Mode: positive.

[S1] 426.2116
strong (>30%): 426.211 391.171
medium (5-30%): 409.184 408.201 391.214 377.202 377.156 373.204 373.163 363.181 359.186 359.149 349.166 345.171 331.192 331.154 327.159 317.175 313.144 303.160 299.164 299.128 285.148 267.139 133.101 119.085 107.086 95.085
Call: Small ions: 133.101 C10H13+, 119.085 C9H11+, 107.086 C8H11+, 95.085 C7H11+. RT 447 s.

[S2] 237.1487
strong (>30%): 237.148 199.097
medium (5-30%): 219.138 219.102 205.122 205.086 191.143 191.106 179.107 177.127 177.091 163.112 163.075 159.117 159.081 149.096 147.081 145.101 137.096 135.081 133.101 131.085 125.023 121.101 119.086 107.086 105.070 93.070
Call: Small ions: 163.112 C11H15O+, 159.117 C12H15+, 149.096 C10H13O+, 145.101 C11H13+, 137.096 C9H13O+, 135.081 C9H11O+, 133.101 C10H13+, 131.085 C10H11+, 125.023 C6H5O3+, 121.101 C9H13+, 119.086 C9H11+, 107.086 C8H11+, 105.070 C8H9+, 93.070 C7H9+. RT 435 s.

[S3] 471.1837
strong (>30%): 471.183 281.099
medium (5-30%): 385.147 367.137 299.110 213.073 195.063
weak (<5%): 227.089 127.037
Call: No confident match or formula. RT 433 s.

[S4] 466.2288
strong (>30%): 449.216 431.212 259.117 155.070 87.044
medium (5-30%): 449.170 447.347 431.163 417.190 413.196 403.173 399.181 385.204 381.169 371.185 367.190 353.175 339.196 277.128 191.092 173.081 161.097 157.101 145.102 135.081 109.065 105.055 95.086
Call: Small ions: 173.081 C8H13O4+, 157.101 C12H13+, 155.070 C8H11O3+, 145.102 C11H13+, 135.081 C9H11O+, 109.065 C7H9O+, 105.055 C4H9O3+, 95.086 C7H11+, 87.044 C4H7O2+. RT 435 s.

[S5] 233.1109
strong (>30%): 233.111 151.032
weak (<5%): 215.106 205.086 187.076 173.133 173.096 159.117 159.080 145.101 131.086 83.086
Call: Not annotated. RT 428 s.

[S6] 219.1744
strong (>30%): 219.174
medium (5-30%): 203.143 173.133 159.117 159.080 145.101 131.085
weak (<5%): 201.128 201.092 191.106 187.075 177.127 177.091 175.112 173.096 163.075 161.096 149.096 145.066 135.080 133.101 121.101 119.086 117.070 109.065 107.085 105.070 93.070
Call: Small ions: 173.133 C13H17+, 159.117 C12H15+, 149.096 C10H13O+, 145.101 C11H13+, 135.080 C9H11O+, 133.101 C10H13+, 131.085 C10H11+, 121.101 C9H13+, 119.086 C9H11+, 117.070 C9H9+, 109.065 C7H9O+, 107.085 C8H11+, 105.070 C8H9+, 93.070 C7H9+. RT 443 s.

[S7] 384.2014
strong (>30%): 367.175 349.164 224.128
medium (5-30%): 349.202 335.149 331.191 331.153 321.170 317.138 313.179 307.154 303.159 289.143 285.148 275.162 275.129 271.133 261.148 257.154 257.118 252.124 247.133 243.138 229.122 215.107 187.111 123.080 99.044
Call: Small ions: 123.080 C8H11O+, 99.044 C5H7O2+. RT 436 s.

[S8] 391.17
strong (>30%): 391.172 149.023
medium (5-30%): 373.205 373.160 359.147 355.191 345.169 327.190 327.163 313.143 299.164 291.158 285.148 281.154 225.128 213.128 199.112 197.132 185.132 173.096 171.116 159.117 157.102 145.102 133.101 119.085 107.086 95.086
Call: Small ions: 171.116 C13H15+, 159.117 C12H15+, 157.102 C12H13+, 145.102 C11H13+, 133.101 C10H13+, 119.085 C9H11+, 107.086 C8H11+, 95.086 C7H11+. RT 445 s.

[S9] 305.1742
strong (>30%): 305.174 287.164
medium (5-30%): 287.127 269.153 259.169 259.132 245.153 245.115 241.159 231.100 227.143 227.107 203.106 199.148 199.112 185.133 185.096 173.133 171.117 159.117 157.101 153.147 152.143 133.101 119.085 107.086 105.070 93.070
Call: Small ions: 173.133 C13H17+, 171.117 C13H15+, 159.117 C12H15+, 157.101 C12H13+, 152.143 C10H18N+, 133.101 C10H13+, 119.085 C9H11+, 107.086 C8H11+, 105.070 C8H9+, 93.070 C7H9+. RT 449 s.

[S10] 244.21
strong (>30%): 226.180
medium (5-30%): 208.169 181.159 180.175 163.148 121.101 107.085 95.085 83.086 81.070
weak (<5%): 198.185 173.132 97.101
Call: Small ions: 83.086 C6H11+. RT 441 s.

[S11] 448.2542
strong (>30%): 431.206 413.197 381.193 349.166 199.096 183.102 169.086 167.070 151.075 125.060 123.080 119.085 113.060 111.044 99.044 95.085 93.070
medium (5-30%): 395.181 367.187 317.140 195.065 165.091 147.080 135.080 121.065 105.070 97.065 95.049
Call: Small ions: 169.086 C9H13O3+, 167.070 C9H11O3+, 165.091 C10H13O2+, 135.080 C9H11O+, 125.060 C7H9O2+, 123.080 C8H11O+, 121.065 C8H9O+, 119.085 C9H11+, 113.060 C6H9O2+, 111.044 C6H7O2+, 105.070 C8H9+, 99.044 C5H7O2+, 97.065 C6H9O+, 95.085 C7H11+, 95.049 C6H7O+, 93.070 C7H9+. RT 443 s.

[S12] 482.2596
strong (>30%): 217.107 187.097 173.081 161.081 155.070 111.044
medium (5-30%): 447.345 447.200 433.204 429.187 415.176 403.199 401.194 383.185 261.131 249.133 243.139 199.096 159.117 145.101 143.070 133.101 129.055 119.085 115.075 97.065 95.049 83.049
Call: Small ions: 173.081 C8H13O4+, 161.081 C7H13O4+, 159.117 C12H15+, 155.070 C8H11O3+, 145.101 C11H13+, 143.070 C7H11O3+, 133.101 C10H13+, 129.055 C6H9O3+, 119.085 C9H11+, 115.075 C6H11O2+, 111.044 C6H7O2+, 97.065 C6H9O+, 95.049 C6H7O+, 83.049 C5H7O+. RT 432 s.

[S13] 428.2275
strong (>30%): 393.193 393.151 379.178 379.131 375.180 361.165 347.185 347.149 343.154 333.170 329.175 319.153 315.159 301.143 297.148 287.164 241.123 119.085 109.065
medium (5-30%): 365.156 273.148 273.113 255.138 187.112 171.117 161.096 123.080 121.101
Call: Small ions: 171.117 C13H15+, 123.080 C8H11O+, 121.101 C9H13+, 109.065 C7H9O+. RT 441 s.

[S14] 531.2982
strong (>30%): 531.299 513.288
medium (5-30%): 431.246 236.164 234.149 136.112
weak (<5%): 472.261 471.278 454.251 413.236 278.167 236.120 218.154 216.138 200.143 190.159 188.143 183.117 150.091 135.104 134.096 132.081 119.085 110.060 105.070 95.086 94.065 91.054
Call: Small ions: 150.091 C9H12NO+, 136.112 C9H14N+, 134.096 C9H12N+, 132.081 C9H10N+, 119.085 C9H11+, 110.060 C6H8NO+, 105.070 C8H9+, 95.086 C7H11+, 94.065 C6H8N+, 91.054 C7H7+. RT 442 s.

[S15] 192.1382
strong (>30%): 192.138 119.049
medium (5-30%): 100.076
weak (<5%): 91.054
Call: Small ions: 100.076 C5H10NO+. RT 443 s.

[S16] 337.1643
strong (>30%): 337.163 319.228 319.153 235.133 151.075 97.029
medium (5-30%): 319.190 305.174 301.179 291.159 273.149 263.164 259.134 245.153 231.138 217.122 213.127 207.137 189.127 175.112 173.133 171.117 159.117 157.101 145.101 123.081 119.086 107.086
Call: Small ions: 173.133 C13H17+, 171.117 C13H15+, 159.117 C12H15+, 157.101 C12H13+, 151.075 C9H11O2+, 145.101 C11H13+, 123.081 C8H11O+, 119.086 C9H11+, 107.086 C8H11+, 97.029 C5H5O2+. RT 448 s.

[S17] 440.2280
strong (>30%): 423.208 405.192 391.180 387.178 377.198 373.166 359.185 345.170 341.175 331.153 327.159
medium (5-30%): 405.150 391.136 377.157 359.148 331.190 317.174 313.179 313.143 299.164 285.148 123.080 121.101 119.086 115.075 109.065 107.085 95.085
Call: Small ions: 123.080 C8H11O+, 121.101 C9H13+, 119.086 C9H11+, 115.075 C6H11O2+, 109.065 C7H9O+, 107.085 C8H11+, 95.085 C7H11+. RT 439 s.

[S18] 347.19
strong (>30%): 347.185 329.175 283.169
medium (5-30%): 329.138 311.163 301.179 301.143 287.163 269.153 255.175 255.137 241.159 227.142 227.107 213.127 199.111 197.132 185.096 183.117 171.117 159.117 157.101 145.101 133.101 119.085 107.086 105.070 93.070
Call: Small ions: 171.117 C13H15+, 159.117 C12H15+, 157.101 C12H13+, 145.101 C11H13+, 133.101 C10H13+, 119.085 C9H11+, 107.086 C8H11+, 105.070 C8H9+, 93.070 C7H9+. RT 448 s.

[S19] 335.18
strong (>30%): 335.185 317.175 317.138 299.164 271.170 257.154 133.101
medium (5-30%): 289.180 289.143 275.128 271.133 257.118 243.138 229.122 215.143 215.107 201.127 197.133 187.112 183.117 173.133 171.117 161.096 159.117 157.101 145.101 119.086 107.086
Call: Probably not a sample metabolite as such: calcium adduct ion, CaC14H33NO3S+. Estimated probability 0.54. RT 434 s.

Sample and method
Source given for the study: environmental samples
Mass spectrometer: Q Exactive
Material: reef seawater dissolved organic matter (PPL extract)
Setting: coral reef, Moorea
Extract: solid-phase extraction (PPL)
Title: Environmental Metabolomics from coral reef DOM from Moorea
